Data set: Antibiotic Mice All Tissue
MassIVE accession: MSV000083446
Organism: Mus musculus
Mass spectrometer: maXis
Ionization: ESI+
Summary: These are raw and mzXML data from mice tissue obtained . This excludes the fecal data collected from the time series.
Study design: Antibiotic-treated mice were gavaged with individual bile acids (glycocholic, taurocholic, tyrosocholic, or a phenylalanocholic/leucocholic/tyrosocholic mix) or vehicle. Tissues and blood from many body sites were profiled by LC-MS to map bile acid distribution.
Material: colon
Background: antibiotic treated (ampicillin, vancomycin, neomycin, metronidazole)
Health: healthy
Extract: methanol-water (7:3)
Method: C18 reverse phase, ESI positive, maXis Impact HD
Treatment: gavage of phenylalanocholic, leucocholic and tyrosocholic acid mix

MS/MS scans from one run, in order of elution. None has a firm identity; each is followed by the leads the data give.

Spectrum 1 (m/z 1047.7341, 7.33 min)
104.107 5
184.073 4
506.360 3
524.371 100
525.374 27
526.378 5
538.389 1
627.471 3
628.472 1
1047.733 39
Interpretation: Composition C52H109N2O14P2+; not identified further. Some main peaks are unassigned, so the spectrum may be mixed.

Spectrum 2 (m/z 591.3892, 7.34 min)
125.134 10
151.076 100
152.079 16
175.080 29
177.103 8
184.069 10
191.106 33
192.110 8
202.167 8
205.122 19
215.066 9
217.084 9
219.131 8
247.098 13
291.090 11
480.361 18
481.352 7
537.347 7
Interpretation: Tentative composition C34H55O8+. A better scan would help confirm this. Estimated probability 0.69.
Peaks:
481.352: C28H49O6+ loss of C6H6O2
480.361: C32H48O3+•
205.122: C13H17O2+
191.106: C12H15O2+
151.076: C9H11O2+

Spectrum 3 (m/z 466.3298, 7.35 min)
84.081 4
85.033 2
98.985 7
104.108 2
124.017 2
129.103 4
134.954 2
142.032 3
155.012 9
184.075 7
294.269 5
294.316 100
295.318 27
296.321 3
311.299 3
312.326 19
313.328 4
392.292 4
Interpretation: Likely the lipid LPE O-18:1 (C23H48NO6P, [M+H]+). A better scan would help confirm this. Estimated probability 0.71.
Peaks:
392.292: C20H43NO4P+ loss of C3H6O2
312.326: C20H42NO+ loss of C3H7O5P
294.316: C20H40N+ loss of C3H9O6P
98.985: H4O4P+

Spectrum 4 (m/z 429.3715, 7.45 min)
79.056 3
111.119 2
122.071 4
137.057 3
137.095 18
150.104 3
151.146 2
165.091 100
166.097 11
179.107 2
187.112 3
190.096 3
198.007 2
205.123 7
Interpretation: Tentative composition C29H49O2+. A better scan would help confirm this. Estimated probability 0.79.
Peaks:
205.123: C13H17O2+
165.091: C10H13O2+

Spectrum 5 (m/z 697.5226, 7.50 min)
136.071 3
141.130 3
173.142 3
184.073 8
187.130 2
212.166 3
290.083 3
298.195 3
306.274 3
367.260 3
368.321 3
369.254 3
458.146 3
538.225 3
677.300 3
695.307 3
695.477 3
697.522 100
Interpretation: Tentative composition C37H75N2NaO6P+. This ion alone may not settle the call.

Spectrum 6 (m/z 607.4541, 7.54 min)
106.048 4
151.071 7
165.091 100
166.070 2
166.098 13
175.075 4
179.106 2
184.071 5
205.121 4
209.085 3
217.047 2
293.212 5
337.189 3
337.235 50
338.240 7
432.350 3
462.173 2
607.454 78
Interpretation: Tentative composition C34H64NaO7+.
Peaks:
607.454: C34H64NaO7+ precursor
337.235: C18H34NaO4+
293.212: C18H29O3+
165.091: C10H13O2+

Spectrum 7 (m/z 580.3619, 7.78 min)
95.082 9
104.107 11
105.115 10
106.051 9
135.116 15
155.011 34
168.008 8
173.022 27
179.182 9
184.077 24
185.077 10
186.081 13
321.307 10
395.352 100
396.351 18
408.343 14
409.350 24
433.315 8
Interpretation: Likely the lipid LPS 22:1 (C28H54NO9P, [M+H]+). Estimated probability 0.76.
Peaks:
395.352: C25H47O3+ loss of C3H8NO6P
155.011: C3H8O5P+
135.116: C10H15+
104.107: C5H14NO+

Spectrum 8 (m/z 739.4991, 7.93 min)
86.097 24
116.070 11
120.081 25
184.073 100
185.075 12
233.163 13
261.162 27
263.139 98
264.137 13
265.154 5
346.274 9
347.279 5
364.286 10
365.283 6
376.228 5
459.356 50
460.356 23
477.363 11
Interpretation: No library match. Formula: undetermined. Fragments with one fitting formula: 120.081 C8H10N+, 86.097 C5H12N+. Often a marker: 120.081 (phenylalanine immonium); isomers are possible.
